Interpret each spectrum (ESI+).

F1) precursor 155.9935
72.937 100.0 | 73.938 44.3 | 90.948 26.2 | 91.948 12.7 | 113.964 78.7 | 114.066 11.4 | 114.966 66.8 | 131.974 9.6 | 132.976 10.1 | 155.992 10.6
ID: Reads as inorganic or metal-containing ion. Estimated probability 0.80. Elutes at 367 s.

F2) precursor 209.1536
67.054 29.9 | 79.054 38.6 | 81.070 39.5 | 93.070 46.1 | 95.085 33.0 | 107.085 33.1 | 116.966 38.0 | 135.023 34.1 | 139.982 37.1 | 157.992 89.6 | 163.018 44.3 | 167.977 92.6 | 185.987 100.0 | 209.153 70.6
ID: Composition C13H21O2+; not identified further. Elutes at 405 s.

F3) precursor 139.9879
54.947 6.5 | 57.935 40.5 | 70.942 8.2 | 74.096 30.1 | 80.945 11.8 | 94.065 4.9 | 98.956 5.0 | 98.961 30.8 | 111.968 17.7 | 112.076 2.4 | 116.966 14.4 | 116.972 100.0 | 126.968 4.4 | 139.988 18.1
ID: Reads as inorganic or metal-containing ion. A better scan would help confirm this. Estimated probability 0.78. Elutes at 366 s.

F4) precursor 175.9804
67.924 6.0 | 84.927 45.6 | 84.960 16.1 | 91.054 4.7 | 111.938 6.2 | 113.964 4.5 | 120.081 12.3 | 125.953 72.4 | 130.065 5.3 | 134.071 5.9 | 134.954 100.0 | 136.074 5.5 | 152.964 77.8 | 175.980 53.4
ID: Reads as inorganic or metal-containing ion. Estimated probability 0.80. Elutes at 345 s.

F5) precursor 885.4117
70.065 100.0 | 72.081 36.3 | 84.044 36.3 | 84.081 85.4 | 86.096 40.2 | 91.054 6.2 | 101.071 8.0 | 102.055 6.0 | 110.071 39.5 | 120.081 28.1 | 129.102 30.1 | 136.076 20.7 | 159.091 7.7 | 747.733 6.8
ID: By mass alone: 136.076 C8H10NO+, 129.102 C6H13N2O+, 120.081 C8H10N+, 110.071 C5H8N3+, 102.055 C4H8NO2+, 101.071 C4H9N2O+, 91.054 C7H7+, 86.096 C5H12N+, 84.081 C5H10N+, 84.044 C4H6NO+, 72.081 C4H10N+, 70.065 C4H8N+. Possible markers: 136.076 (tyrosine immonium), 120.081 (phenylalanine immonium), 110.071 (histidine immonium). Elutes at 360 s.

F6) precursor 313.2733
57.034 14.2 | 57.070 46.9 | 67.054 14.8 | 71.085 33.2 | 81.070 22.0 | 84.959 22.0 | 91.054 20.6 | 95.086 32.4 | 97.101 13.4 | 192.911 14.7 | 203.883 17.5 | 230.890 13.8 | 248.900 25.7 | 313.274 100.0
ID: Tentatively the lipid MG 16:0 (C19H38O4, [M+H-H2O]+). Estimated probability 0.54. Elutes at 386 s.
Fragment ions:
  57.034: C3H5O+
  57.070: C4H9+
  67.054: C5H7+
  71.085: C5H11+
  81.070: C6H9+
  91.054: C7H7+
  95.086: C7H11+
  97.101: C7H13+
  313.274: C19H37O3+ precursor

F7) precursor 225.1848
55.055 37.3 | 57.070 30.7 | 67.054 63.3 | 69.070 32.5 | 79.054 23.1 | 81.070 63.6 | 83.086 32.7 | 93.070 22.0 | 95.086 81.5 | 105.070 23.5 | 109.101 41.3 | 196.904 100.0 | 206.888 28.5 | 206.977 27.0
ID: Composition C14H25O2+; not identified further. Estimated probability 0.98. Elutes at 415 s.
Fragment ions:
  55.055: C4H7+
  57.070: C4H9+
  67.054: C5H7+
  69.070: C5H9+
  79.054: C6H7+
  81.070: C6H9+
  83.086: C6H11+
  93.070: C7H9+
  95.086: C7H11+
  105.070: C8H9+
  109.101: C8H13+

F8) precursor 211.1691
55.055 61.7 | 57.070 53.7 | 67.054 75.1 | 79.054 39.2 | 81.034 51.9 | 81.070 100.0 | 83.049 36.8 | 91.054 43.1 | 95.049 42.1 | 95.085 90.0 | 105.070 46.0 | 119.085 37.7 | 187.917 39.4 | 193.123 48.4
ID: By mass alone: 95.085 C7H11+, 95.049 C6H7O+, 83.049 C5H7O+, 81.070 C6H9+, 81.034 C5H5O+, 79.054 C6H7+, 67.054 C5H7+, 57.070 C4H9+, 55.055 C4H7+. Elutes at 446 s.

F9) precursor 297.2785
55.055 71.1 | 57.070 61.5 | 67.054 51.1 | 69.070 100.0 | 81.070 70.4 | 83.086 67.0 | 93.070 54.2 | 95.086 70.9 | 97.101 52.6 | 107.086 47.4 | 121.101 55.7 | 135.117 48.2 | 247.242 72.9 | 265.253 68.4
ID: Tentatively the lipid FA 18:1 methyl ester (C19H36O2, [M+H]+). Estimated probability 0.65. Elutes at 426 s.
Fragment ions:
  55.055: C4H7+
  57.070: C4H9+
  67.054: C5H7+
  69.070: C5H9+
  81.070: C6H9+
  83.086: C6H11+
  93.070: C7H9+
  95.086: C7H11+
  97.101: C7H13+
  107.086: C8H11+
  121.101: C9H13+
  135.117: C10H15+
  247.242: C18H31+
  265.253: C18H33O+

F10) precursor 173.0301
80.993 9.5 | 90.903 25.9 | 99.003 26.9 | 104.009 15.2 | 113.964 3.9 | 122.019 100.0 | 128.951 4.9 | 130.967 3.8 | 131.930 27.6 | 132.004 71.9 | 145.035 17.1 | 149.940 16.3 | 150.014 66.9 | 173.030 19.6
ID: Reads as inorganic or metal-containing ion. A better scan would help confirm this. Estimated probability 0.78. Elutes at 357 s.

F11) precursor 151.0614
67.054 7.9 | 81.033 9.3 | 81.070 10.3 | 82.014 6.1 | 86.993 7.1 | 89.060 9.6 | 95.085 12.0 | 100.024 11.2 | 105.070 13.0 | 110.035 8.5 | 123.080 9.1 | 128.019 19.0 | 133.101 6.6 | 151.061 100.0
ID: Composition C6H7N4O+; not identified further. Elutes at 396 s.

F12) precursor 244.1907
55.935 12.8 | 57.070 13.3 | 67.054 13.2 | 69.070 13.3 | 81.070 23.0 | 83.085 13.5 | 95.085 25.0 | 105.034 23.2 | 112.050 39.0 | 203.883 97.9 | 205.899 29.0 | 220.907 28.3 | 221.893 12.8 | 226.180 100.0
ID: Likely formula C13H25NO3 ([M+H]+, ion C13H26NO3+). Elutes at 408 s.

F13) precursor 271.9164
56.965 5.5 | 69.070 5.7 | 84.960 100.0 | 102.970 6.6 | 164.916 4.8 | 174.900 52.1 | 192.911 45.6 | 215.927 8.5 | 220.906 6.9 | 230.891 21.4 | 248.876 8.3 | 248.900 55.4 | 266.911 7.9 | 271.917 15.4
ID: Reads as inorganic or metal-containing ion. Estimated probability 0.80. Elutes at 354 s.

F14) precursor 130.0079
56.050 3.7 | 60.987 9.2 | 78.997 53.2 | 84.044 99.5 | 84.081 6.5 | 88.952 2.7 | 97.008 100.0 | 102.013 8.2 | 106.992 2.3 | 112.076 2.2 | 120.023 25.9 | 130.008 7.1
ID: Likely aluminium adduct ion: AlC3H5NO3+. Estimated probability 0.52. Elutes at 450 s.

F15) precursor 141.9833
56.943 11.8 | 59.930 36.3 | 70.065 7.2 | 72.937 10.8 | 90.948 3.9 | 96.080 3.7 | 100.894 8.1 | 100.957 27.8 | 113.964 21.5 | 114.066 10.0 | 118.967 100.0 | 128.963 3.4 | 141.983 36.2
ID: Reads as inorganic or metal-containing ion. A better scan would help confirm this. Estimated probability 0.78. Elutes at 346 s.

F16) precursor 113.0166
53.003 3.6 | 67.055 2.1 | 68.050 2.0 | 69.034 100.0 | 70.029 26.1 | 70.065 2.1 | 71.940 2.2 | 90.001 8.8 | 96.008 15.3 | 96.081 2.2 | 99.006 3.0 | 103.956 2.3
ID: Not annotated. Elutes at 353 s.

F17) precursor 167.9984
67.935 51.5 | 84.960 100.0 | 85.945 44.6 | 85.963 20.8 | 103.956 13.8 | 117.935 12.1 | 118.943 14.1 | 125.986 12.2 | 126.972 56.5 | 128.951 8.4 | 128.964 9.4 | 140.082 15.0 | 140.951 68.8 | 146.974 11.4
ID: Reads as inorganic or metal-containing ion. Estimated probability 0.80. Elutes at 347 s.

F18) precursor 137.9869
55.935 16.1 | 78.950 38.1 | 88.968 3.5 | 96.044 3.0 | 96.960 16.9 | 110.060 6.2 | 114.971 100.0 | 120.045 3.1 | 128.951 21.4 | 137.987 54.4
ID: Likely iron adduct ion: FeC4H6N2+. Estimated probability 0.97. Elutes at 415 s.

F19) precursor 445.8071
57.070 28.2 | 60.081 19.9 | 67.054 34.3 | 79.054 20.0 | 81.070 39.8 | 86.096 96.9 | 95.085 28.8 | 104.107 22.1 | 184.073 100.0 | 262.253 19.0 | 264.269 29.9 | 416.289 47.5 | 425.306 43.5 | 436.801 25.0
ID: By mass alone: 104.107 C5H14NO+, 95.085 C7H11+, 86.096 C5H12N+, 81.070 C6H9+, 79.054 C6H7+, 67.054 C5H7+, 60.081 C3H10N+, 57.070 C4H9+. Possible markers: 104.107 (choline). Elutes at 342 s.

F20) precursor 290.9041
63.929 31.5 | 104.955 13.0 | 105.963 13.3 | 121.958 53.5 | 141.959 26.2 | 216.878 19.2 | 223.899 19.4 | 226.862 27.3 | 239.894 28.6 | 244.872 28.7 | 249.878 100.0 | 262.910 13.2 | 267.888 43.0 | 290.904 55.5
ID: Reads as inorganic or metal-containing ion. Estimated probability 0.80. Elutes at 343 s.

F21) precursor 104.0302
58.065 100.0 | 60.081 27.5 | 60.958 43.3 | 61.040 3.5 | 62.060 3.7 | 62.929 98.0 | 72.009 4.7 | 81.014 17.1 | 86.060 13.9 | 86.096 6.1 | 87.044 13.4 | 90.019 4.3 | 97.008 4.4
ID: No confident match or formula. Elutes at 353 s.

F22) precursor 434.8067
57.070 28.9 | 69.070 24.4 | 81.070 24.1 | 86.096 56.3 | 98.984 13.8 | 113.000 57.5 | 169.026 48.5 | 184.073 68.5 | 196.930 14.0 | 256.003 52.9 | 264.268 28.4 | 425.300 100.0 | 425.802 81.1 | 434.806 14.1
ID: By mass alone: 86.096 C5H12N+, 81.070 C6H9+, 69.070 C5H9+, 57.070 C4H9+. Elutes at 355 s.

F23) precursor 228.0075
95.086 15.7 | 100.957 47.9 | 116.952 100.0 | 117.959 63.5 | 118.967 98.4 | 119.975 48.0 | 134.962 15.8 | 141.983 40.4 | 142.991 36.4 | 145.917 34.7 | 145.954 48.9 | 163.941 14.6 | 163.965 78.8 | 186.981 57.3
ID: Reads as inorganic or metal-containing ion. Estimated probability 0.80. Elutes at 344 s.

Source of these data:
Source: Mus musculus
Instrument: Q Exactive
Preparation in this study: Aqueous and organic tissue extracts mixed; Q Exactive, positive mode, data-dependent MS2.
Extract: aqueous and organic extracts mixed
Material: oesophagus tissue
Method: Q Exactive, positive mode, ddMS2
Data set: Mice GIMap Oesophagus Positive
